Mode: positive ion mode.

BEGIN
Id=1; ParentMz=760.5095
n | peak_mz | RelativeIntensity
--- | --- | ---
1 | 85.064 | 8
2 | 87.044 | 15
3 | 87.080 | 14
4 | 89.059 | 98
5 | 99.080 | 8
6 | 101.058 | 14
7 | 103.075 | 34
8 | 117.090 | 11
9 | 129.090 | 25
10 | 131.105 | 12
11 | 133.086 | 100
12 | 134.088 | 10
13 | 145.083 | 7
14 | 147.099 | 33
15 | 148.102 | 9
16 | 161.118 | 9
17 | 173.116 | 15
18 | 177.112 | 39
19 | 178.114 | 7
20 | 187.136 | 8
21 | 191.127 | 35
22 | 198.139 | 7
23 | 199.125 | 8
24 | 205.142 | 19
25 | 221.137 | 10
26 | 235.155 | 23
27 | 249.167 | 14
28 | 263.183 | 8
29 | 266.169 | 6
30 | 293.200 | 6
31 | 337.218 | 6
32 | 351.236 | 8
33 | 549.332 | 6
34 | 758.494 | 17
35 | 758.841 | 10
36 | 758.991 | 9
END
Fragments with one fitting formula: 133.086 C6H13O3+, 99.080 C6H11O+, 89.059 C4H9O2+, 87.044 C4H7O2+. It comes off at 414 s.

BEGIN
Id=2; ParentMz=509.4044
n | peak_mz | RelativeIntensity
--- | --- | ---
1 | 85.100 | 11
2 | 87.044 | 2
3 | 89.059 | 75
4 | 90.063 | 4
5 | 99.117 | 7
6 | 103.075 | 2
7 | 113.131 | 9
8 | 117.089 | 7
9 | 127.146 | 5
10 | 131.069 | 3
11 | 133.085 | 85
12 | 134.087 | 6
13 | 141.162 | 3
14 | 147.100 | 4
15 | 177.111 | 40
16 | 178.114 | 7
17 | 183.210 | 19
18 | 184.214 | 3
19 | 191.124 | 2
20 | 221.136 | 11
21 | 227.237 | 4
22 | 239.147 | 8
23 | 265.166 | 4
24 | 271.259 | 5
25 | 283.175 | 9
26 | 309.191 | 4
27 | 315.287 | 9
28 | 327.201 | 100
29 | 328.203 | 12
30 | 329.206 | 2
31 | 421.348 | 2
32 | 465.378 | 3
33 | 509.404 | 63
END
C27H57O8+; most likely C27H56O8 as [M+H]+. No structure assigned. Confidence 0.90. It comes off at 404 s.
Ranked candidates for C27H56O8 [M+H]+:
  CCCCCCCCCCCCCOCCOCCOCCOCCOCCOCCOCCO, p=27%
  CC(C)CCCCCCCCCCOCCOCCOCCOCCOCCOCCOCCO, p=11%
  other, p=62%
Assigned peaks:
  509.404 precursor
  327.201 C14H31O8+ (C13H26 lost)
  315.287 C19H39O3+ (C8H18O5 lost)
  283.175 C12H27O7+
  239.147 C10H23O6+
  227.237 C15H31O+
  183.210 C13H27+
  147.100 C7H15O3+
  113.131 C8H17+
  99.117 C7H15+
  85.100 C6H13+

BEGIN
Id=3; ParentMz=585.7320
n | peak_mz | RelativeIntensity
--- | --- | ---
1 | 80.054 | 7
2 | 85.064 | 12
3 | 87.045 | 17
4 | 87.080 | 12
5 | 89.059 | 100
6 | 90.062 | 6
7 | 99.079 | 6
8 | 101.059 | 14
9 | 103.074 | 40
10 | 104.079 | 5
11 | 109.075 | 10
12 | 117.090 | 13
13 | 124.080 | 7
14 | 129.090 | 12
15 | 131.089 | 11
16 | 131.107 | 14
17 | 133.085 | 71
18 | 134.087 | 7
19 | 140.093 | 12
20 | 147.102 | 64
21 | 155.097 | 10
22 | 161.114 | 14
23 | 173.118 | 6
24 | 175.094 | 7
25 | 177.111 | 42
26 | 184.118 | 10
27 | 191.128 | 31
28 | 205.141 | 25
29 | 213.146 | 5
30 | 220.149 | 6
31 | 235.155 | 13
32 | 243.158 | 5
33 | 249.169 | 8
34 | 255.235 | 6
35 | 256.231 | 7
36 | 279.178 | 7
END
Fragments with one fitting formula: 147.102 C7H15O3+, 131.107 C7H15O2+, 109.075 C6H9N2+, 101.059 C5H9O2+, 89.059 C4H9O2+. It comes off at 413 s.

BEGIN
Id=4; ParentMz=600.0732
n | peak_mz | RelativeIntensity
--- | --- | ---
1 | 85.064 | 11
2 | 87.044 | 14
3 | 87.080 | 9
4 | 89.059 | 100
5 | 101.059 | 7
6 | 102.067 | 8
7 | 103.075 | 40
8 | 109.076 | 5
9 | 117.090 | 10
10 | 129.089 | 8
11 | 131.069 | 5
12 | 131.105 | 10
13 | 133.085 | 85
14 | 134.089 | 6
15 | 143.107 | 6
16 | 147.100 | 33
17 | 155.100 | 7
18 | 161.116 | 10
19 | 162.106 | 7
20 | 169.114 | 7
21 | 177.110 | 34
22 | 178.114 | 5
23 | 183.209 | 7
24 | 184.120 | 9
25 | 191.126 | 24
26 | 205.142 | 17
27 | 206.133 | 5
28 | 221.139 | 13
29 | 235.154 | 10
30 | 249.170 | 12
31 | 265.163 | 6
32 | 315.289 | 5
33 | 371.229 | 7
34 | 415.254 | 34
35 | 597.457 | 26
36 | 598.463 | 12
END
Fragments with one fitting formula: 109.076 C6H9N2+, 101.059 C5H9O2+, 89.059 C4H9O2+, 87.080 C5H11O+, 87.044 C4H7O2+. Formula candidates: C17H24N5O15P2+ (score 0.19, explains 85%). It comes off at 411 s.

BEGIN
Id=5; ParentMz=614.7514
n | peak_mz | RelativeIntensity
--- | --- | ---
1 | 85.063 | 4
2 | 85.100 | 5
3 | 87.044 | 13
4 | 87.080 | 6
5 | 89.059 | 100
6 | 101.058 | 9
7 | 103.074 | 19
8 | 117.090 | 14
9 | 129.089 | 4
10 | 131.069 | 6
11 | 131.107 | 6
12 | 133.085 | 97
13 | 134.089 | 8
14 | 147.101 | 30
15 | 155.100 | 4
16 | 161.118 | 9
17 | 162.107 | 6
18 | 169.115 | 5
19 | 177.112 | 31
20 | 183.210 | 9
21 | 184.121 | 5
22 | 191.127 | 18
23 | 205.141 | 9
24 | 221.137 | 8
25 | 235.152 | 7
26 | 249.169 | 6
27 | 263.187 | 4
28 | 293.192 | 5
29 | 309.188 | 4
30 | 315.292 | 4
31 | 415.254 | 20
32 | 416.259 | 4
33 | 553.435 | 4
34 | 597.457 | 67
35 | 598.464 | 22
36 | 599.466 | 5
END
Fragments with one fitting formula: 133.085 C6H13O3+, 89.059 C4H9O2+, 87.044 C4H7O2+, 85.100 C6H13+. It comes off at 408 s.

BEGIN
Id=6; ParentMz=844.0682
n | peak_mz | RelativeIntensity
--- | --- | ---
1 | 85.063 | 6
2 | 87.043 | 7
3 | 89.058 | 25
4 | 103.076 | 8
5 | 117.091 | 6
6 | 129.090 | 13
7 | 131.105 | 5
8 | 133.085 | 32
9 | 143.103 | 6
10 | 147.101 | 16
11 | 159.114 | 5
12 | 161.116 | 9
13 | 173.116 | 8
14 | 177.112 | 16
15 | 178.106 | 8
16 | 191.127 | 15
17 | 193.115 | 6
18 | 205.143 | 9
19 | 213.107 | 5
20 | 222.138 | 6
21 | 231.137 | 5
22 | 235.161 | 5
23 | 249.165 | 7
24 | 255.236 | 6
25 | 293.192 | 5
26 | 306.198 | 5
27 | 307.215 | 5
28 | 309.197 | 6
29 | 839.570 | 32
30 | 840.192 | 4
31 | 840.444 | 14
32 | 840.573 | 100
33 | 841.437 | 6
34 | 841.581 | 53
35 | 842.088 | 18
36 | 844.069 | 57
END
Fragments with one fitting formula: 89.058 C4H9O2+, 87.043 C4H7O2+. It comes off at 409 s.

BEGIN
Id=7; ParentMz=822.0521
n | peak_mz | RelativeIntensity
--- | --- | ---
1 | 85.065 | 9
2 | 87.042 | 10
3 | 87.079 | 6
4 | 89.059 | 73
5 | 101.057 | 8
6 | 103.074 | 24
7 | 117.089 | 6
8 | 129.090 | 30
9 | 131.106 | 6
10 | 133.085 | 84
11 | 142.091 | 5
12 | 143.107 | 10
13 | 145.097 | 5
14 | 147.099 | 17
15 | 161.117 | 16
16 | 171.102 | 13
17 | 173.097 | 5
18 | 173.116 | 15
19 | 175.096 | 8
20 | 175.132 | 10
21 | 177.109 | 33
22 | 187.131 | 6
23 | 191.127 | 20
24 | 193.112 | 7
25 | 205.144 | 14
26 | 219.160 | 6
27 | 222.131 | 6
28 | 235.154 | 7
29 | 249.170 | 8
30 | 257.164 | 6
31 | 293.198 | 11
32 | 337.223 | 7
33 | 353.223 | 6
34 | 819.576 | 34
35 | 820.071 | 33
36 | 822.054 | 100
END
Fragments with one fitting formula: 161.117 C8H17O3+, 89.059 C4H9O2+, 85.065 C5H9O+. It comes off at 413 s.

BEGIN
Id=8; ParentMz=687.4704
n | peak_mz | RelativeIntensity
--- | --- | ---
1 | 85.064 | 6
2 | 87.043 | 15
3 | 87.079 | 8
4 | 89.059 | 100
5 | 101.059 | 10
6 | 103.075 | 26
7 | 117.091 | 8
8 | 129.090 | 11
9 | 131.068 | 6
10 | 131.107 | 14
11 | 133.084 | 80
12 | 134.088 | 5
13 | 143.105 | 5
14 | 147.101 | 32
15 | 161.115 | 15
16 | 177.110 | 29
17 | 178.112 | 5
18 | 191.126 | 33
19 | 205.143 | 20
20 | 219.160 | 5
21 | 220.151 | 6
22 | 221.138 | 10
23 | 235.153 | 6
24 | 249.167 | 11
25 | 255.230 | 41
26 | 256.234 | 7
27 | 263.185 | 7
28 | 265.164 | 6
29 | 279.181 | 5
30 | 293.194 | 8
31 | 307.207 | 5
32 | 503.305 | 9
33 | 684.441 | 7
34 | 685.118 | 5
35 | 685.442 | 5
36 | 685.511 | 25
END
Fragments with one fitting formula: 147.101 C7H15O3+, 131.107 C7H15O2+, 117.091 C6H13O2+, 89.059 C4H9O2+, 87.043 C4H7O2+. Formula candidates: C37H67O11+ (score 0.13, explains 87%). It comes off at 411 s.

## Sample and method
Organism or sample type: Homo sapiens
Mass spectrometer: maXis
Study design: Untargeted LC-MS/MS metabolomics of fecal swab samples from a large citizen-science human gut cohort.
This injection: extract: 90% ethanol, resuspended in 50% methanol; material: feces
Study: AmericanGut3K dataset
